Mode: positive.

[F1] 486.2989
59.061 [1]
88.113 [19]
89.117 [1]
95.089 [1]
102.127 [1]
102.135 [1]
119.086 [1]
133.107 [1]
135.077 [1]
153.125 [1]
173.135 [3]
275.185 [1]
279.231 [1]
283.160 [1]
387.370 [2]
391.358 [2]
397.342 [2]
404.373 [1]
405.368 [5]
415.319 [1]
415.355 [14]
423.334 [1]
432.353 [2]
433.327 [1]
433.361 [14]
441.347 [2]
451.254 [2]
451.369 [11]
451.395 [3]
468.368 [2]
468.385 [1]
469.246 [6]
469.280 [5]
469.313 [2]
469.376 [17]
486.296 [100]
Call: Fragments with one fitting formula: 119.086 C9H11+, 102.127 C6H16N+. Formula: undetermined. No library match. Observed at 1.0 min.

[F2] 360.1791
77.039 [1]
105.034 [16] (C7H5O+)
163.075 [100] (C10H11O2+)
301.141 [1]
343.154 [26] (C20H23O5+ loss of NH3)
360.180 [9] (precursor)
Call: Tentatively Di(propylene glycol) dibenzoate, CC(COCC(C)OC(=O)c1ccccc1)OC(=O)c1ccccc1 or a related isomer (C20H22O5, [M+NH4]+). Estimated probability 0.58. Observed at 1.0 min.
Candidates for C20H22O5 [M+NH4]+, with the chance of each: Di(propylene glycol) dibenzoate, CC(COCC(C)OC(=O)c1ccccc1)OC(=O)c1ccccc1 0.40 | 3-(3-benzoyloxypropoxy)propyl benzoate, O=C(OCCCOCCCOC(=O)c1ccccc1)c1ccccc1 0.08 | 2-(2-benzoyloxypropoxy)propyl benzoate, CC(COC(=O)c1ccccc1)OCC(C)OC(=O)c1ccccc1 0.04 | 2-(1-benzoyloxypropan-2-yloxy)propyl benzoate, CC(COC(=O)c1ccccc1)OC(C)COC(=O)c1ccccc1 0.03 | not listed 0.45

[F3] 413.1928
69.035 [2]
81.033 [3]
83.050 [1]
89.055 [3]
105.069 [3]
107.088 [2]
115.077 [9]
119.084 [10] (C9H11+)
129.054 [6] (C6H9O3+)
131.086 [1]
133.064 [85] (C9H9O+)
135.080 [4] (C9H11O+)
145.105 [1]
151.075 [3]
175.105 [2]
191.120 [2]
199.113 [1]
205.083 [2]
227.110 [2]
233.161 [1]
261.104 [2]
263.129 [30] (C15H19O4+)
279.122 [77] (C15H19O5+)
301.147 [2]
349.303 [4]
360.249 [2]
377.297 [2]
377.322 [2]
395.168 [3]
395.182 [2]
395.199 [7]
395.319 [2]
396.308 [8]
404.288 [3]
404.791 [4]
413.196 [100] (precursor)
Call: C24H29O6+; most likely C24H28O6 as [M+H]+. No structure assigned. Estimated probability 0.87. Observed at 0.8 min.

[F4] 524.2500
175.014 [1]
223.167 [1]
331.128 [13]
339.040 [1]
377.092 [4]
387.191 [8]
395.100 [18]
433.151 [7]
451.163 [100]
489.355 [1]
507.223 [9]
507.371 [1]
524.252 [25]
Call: Formula: undetermined. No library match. Observed at 0.9 min.

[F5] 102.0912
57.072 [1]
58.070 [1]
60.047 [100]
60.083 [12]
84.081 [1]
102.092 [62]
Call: Best ion formula, uncertain: C5H12NO+. Observed at 1.0 min.

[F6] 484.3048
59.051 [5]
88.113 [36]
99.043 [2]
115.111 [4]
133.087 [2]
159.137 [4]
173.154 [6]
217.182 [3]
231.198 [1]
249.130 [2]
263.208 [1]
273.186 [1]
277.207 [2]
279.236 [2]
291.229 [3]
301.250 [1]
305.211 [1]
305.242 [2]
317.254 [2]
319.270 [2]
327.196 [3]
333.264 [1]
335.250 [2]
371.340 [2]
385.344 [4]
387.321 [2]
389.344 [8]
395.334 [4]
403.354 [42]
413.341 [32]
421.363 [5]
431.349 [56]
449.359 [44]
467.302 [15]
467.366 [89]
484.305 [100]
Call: Fragments with one fitting formula: 173.154 C10H21O2+, 88.113 C5H14N+. Formula: undetermined. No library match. Observed at 1.0 min.

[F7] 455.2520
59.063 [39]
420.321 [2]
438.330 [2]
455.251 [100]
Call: Best ion formula, uncertain: C26H35N2O5+. This ion alone may not settle the call. Observed at 0.9 min.

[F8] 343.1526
77.039 [1]
105.033 [22] (C7H5O+)
163.075 [100] (C10H11O2+)
227.046 [2]
241.993 [1]
301.137 [2]
302.144 [11]
308.272 [1]
326.275 [1]
343.155 [12] (precursor)
Call: Tentatively Di(propylene glycol) dibenzoate, CC(COCC(C)OC(=O)c1ccccc1)OC(=O)c1ccccc1 (C20H22O5, [M+H]+). Estimated probability 0.69. Observed at 0.9 min.
Candidates for C20H22O5 [M+H]+, with the chance of each: Di(propylene glycol) dibenzoate, CC(COCC(C)OC(=O)c1ccccc1)OC(=O)c1ccccc1 0.69 | 2-(2-benzoyloxypropoxy)propyl benzoate, CC(COC(=O)c1ccccc1)OCC(C)OC(=O)c1ccccc1 0.09 | 3-(3-benzoyloxypropoxy)propyl benzoate, O=C(OCCCOCCCOC(=O)c1ccccc1)c1ccccc1 0.08 | 2-(1-benzoyloxypropan-2-yloxy)propyl benzoate, CC(COC(=O)c1ccccc1)OC(C)COC(=O)c1ccccc1 0.08 | not listed 0.06

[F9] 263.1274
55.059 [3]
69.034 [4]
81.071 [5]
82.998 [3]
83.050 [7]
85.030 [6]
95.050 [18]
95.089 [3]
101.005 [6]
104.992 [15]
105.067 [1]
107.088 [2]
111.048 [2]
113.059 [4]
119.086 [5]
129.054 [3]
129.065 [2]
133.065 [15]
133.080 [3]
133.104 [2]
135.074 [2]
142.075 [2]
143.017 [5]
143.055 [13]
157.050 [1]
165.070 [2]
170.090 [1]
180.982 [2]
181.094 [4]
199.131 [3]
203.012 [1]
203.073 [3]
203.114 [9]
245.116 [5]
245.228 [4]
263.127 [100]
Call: Best ion formula, uncertain: C15H19O4+. This scan alone may not settle the call. Observed at 1.0 min.

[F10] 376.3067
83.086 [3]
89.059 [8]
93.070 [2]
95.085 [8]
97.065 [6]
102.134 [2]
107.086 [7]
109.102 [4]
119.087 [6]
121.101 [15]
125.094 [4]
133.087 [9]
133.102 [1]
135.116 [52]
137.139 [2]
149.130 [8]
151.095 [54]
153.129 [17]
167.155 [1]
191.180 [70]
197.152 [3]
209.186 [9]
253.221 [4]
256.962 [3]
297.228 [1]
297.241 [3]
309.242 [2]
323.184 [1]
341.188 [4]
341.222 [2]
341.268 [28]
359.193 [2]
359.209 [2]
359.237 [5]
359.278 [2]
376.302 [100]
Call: Ranked ion formulas (unconfirmed): C20H42NO5+ (71% of fragment height). Assuming C20H42NO5+: main product ions: 341.268 C20H37O4+, 297.241 C18H33O3+, 197.152 C12H21O2+, 191.180 C14H23+, 151.095 C6H15O4+, 135.116 C10H15+, 121.101 C9H13+, 109.102 C8H13+, 107.086 C8H11+, 97.065 C6H9O+, 95.085 C7H11+, 83.086 C6H11+. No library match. Observed at 0.8 min.

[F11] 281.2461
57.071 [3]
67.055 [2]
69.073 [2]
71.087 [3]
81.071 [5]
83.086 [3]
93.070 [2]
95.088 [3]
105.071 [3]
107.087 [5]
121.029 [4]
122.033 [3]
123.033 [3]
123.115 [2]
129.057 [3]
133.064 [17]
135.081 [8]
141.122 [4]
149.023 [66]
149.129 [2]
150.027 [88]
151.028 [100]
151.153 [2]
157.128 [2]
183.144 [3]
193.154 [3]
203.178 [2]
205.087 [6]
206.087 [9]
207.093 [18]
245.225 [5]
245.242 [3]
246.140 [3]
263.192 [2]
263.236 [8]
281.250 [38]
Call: Best ion formula, uncertain: C18H33O2+. This ion alone may not settle the call. Some main peaks are unassigned, so the spectrum may be mixed. Observed at 1.0 min.

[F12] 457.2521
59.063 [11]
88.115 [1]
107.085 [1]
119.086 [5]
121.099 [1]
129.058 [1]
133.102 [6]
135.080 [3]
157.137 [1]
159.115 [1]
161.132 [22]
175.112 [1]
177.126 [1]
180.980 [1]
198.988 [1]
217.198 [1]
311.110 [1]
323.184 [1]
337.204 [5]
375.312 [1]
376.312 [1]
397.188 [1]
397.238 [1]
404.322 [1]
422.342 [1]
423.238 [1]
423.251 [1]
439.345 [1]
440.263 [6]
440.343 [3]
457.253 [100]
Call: Fragments with one fitting formula: 161.132 C12H17+, 133.102 C10H13+, 119.086 C9H11+. Formula: undetermined. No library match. Observed at 1.0 min.

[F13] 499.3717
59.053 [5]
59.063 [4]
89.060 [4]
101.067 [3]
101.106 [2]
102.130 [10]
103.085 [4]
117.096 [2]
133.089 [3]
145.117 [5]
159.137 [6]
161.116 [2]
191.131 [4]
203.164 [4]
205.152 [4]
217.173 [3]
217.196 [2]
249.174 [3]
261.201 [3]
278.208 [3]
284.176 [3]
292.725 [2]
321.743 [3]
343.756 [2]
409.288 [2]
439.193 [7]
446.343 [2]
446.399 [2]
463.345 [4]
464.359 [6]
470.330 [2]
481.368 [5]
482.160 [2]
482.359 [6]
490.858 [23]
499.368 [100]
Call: Fragments with one fitting formula: 103.085 C4H11N2O+, 101.106 C5H13N2+, 89.060 C4H9O2+. Often a marker: 89.060 (polyethylene glycol unit); isomers are possible. Formula: undetermined. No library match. Observed at 0.9 min.

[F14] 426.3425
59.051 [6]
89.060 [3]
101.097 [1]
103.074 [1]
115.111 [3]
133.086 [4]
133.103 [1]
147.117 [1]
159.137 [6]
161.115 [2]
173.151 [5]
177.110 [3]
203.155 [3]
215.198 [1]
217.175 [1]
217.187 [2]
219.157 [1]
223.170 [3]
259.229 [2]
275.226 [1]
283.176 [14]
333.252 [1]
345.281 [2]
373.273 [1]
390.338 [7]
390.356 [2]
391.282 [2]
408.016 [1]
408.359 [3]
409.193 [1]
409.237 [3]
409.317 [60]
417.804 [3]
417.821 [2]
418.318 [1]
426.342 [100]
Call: Neutral losses: NH3 to 409.317. Fragments with one fitting formula: 89.060 C4H9O2+. Formula: undetermined. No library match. Observed at 0.9 min.

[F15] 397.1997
83.047 [1]
91.056 [2]
105.072 [1]
107.086 [3] (C8H11+)
111.044 [1]
111.051 [1]
113.058 [1]
117.070 [1]
119.085 [67] (C9H11+)
129.052 [2]
133.064 [10] (C9H9O+)
135.080 [8] (C9H11O+)
145.097 [2]
145.119 [1]
149.100 [1]
157.097 [1]
159.112 [2]
161.094 [1]
171.114 [1]
173.095 [1]
187.112 [1]
199.107 [2]
199.119 [1]
207.098 [4]
207.112 [1]
217.117 [1]
217.126 [1]
247.131 [3] (C15H19O3+)
261.112 [3] (C15H17O4+)
263.126 [8] (C15H19O4+)
337.206 [3]
379.200 [1]
379.324 [1]
380.291 [1]
388.795 [3]
397.199 [100] (precursor)
Call: Ion formula C24H29O5+; adduct and structure open. Estimated probability 0.94. Observed at 0.9 min.
Candidates for C24H30O6 [M+H-H2O]+, with the chance of each: Dimethyldibenzylidene sorbitol, Cc1ccc(C2OC3COC(c4ccc(C)c(C)c4)OC3C(C(O)CO)O2)cc1C 0.21 | Cc1ccc(C)c(C2OC3COC(c4cc(C)ccc4C)OC3C(C(O)CO)O2)c1 0.04 | not listed 0.75

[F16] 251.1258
57.073 [3]
77.040 [2]
79.054 [2]
81.073 [2]
83.052 [3]
105.072 [9]
107.086 [1]
121.027 [4]
121.105 [1]
133.065 [100] (C9H9O+)
135.069 [1]
135.084 [1]
139.042 [1]
149.021 [17] (C6H6NaO3+)
149.064 [2]
163.073 [3]
177.053 [3]
177.122 [2]
181.082 [10] (C8H14NaO3+ loss of C4H6O)
205.092 [1]
205.125 [2]
209.115 [5] (C10H18NaO3+ loss of C2H2O)
233.131 [5]
233.184 [3]
234.208 [1]
251.129 [24]
Call: Best ion formula, uncertain: C12H20NaO4+. This spectrum alone may not be enough to confirm it. Estimated probability 0.79. Observed at 1.0 min.

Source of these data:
Sample origin: Homo sapiens
Treatment: subcutaneous leptin
Material: serum
Method: positive mode QTOF
Time: 12 months
Clinical group: fatty liver disease (NAFLD)
Data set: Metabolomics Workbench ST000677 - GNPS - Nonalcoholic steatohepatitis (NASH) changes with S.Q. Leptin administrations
